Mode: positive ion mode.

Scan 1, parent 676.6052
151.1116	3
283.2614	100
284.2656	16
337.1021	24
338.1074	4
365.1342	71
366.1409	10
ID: Likely CCCCCCCCCCCCCCCC(=O)OCCOCCOCCOCCOCCOCCCCCCCCCCCCC or a close isomer (C39H78O7, [M+NH4]+). Elutes at 647 s.

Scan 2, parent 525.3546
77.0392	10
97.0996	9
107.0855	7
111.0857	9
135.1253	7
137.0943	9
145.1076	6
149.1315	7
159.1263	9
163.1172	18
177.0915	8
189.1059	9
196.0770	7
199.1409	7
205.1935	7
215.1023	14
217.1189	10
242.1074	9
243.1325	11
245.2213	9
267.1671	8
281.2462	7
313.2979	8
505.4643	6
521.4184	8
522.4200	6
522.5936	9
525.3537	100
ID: Ion formula probably C31H50NaO5+. This scan alone may not settle the call. Elutes at 647 s.

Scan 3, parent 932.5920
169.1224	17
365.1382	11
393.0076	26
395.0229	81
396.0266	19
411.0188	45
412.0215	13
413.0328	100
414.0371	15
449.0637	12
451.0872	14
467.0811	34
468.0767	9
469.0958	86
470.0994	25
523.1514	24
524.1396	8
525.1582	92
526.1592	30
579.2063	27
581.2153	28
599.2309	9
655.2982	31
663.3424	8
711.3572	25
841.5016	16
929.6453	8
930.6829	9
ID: By mass alone: 169.1224 C10H17O2+. Elutes at 630 s.

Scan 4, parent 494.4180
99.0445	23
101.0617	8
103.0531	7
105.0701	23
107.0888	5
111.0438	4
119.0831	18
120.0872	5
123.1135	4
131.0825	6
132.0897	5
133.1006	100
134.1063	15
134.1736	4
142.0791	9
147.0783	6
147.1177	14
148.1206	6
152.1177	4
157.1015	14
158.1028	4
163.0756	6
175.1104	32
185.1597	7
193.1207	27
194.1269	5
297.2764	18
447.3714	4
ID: Ion formula probably C30H56NO4+. This scan alone may not settle the call. Elutes at 644 s.
Annotated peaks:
  99.0445: C5H7O2+
  103.0531: C8H7+
  105.0701: C8H9+
  111.0438: C6H7O2+
  133.1006: C10H13+
  157.1015: C12H13+
  163.0756: C10H11O2+
  175.1104: C12H15O+
  297.2764: C19H37O2+
Possible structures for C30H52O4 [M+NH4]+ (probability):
  12% MOGROL, CC(CCC(O)C(C)(C)O)C1CCC2(C)C3CC=C4C(CCC(O)C4(C)C)C3(C)C(O)CC12C
  88% none of these

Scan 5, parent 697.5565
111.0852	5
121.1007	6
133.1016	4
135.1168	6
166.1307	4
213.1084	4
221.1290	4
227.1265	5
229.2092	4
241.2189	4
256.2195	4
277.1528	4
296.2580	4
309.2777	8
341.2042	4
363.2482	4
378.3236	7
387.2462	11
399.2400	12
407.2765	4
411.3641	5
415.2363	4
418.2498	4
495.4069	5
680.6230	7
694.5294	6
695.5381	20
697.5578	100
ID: By mass alone: 135.1168 C10H15+, 133.1016 C10H13+, 121.1007 C9H13+. Elutes at 631 s.

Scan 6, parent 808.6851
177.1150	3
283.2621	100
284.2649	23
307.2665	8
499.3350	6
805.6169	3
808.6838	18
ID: [M+NH4]+ of C45H90O10; a weak lead is CCCCCCCCCCCCCCCC(=O)OCCOCCOCCOCCOCCOCCOCCOCCOCCCCCCCCCCCCC or something close to it. This scan alone may not settle the call. Elutes at 641 s.
Annotated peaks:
  283.2621: C18H35O2+
  808.6838: precursor
Possible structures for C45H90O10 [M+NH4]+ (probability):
  70% CCCCCCCCCCCCCCCC(=O)OCCOCCOCCOCCOCCOCCOCCOCCOCCCCCCCCCCCCC
  30% none of these

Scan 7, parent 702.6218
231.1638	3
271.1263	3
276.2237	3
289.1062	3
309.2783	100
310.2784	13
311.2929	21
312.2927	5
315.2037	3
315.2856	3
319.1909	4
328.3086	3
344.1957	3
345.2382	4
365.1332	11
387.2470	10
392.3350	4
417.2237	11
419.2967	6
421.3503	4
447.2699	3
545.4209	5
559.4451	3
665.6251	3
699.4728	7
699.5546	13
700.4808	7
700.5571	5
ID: Ranked ion formulas (unconfirmed): C41H84NO7+, score 0.52. Under C41H84NO7+: main product ions: 311.2929 C20H39O2+, 309.2783 C20H37O2+. Elutes at 639 s.

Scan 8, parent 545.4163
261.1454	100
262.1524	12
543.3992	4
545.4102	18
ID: Likely formula C32H58O5 ([M+Na]+, ion C32H58NaO5+). Elutes at 627 s.
Annotated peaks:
  261.1454: C14H22NaO3+
  545.4102: precursor
Possible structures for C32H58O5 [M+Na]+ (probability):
  4% CCCCCCCCCCCCCCCCCC(=O)OC1CCC(C)C23OC(C)C(CC(O)C12C)C3O (in silico)
  3% CCCCCCCCCCCCCCCCCC(=O)OC1CCC(O)C2CC(=O)OC(C)CCCCC12 (in silico)
  3% CCCCCCCCCCCCCCCCCOC1OC2OC3(C)CCC4C(C)CCC(C1C)C24OO3 (in silico)
  90% none of these

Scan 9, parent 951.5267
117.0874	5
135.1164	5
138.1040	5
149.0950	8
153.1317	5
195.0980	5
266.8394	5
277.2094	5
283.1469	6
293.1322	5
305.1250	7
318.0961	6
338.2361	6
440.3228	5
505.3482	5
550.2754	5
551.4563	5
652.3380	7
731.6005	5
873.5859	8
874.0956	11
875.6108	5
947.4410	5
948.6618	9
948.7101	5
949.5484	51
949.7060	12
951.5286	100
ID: By mass alone: 135.1164 C10H15+. Elutes at 633 s.

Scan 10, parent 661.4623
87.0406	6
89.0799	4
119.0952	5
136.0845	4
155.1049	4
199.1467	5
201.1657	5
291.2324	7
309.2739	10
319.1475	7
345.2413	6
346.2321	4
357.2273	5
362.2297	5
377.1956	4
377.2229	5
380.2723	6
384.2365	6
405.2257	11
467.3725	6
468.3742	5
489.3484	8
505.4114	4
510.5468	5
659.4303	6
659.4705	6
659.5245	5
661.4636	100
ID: Ion formula probably C37H66NaO8+. Elutes at 629 s.

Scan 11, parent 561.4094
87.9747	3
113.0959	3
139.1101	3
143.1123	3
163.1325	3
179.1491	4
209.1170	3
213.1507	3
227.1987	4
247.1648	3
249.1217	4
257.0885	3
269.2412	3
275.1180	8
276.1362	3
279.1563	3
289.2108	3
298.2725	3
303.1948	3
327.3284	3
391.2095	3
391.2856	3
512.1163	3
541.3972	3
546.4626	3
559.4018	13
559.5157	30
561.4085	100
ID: By mass alone: 163.1325 C8H19O3+, 113.0959 C7H13O+. Elutes at 635 s.

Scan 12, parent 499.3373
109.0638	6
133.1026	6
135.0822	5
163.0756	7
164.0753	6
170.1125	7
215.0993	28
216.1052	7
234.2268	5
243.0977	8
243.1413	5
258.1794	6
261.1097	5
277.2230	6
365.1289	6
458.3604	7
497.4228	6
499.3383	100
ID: Ion formula probably C29H48NaO5+. This ion alone may not settle the call. Elutes at 644 s.

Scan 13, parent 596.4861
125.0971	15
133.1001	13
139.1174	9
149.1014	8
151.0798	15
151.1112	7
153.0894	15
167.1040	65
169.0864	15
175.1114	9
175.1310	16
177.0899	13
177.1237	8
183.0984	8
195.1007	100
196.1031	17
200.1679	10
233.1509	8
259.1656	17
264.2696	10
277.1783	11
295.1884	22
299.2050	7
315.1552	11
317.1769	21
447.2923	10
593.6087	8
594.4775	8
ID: The ion is C35H66NO6+. This scan alone may not settle the call. Elutes at 647 s.

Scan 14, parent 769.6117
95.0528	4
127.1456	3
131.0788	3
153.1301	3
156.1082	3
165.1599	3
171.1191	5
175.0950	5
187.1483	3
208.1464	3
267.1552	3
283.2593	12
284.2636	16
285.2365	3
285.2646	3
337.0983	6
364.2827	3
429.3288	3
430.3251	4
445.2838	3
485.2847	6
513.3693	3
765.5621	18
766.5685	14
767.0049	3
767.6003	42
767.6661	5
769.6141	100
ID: Ion formula probably C43H86NaO9+. This ion alone may not settle the call. Elutes at 649 s.

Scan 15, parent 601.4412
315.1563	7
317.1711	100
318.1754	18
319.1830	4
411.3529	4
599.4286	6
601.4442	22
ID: Ion formula probably C37H61O6+. This scan alone may not settle the call. Much of the strong signal is not assigned to this ion. Elutes at 651 s.

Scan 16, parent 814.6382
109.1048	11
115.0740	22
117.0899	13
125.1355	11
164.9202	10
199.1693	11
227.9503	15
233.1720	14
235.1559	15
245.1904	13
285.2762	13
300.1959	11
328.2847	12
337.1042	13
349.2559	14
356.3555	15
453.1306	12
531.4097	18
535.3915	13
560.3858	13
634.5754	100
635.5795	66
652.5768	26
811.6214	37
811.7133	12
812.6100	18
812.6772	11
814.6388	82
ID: Likely the lipid HexCer 40:2;O4 (C46H87NO10, [M+H]+). Elutes at 636 s.
Annotated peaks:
  117.0899: C6H13O2+
  199.1693: C12H23O2+
  235.1559: C14H21NO2+•
  245.1904: C17H25O+
  300.1959: C19H26NO2+
  328.2847: C19H38NO3+
  349.2559: C18H37O6+
  634.5754: C40H76NO4+
  652.5768: C44H76O3+•
  814.6388: precursor

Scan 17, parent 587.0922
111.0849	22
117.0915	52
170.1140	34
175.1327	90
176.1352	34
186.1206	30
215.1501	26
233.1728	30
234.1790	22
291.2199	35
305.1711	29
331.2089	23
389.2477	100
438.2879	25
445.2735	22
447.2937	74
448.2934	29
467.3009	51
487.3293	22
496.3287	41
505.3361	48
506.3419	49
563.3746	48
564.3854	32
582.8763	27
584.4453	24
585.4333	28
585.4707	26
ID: By mass alone: 117.0915 C6H13O2+. Elutes at 630 s.

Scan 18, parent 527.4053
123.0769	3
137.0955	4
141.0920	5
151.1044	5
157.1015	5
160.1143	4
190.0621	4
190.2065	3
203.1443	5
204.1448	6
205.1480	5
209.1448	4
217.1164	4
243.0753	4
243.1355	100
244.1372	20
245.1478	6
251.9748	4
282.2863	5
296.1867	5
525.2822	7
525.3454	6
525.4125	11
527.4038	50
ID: Ion formula probably C32H56NaO4+. This ion alone may not settle the call. Elutes at 651 s.
Annotated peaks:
  157.1015: C12H13+
  243.1355: C14H20NaO2+
  527.4038: precursor

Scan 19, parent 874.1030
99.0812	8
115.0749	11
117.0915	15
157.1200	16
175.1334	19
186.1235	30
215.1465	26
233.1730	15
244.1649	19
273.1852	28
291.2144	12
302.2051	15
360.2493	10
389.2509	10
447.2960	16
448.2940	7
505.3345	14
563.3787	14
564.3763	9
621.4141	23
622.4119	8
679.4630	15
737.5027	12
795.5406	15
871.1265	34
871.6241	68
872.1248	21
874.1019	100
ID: By mass alone: 117.0915 C6H13O2+. Elutes at 627 s.

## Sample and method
Organism or sample type: Homo sapiens
Mass spectrometer: maXis
Study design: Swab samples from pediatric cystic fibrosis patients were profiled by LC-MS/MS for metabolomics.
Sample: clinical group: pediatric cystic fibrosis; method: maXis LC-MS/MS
Study: Pediatric CF samples
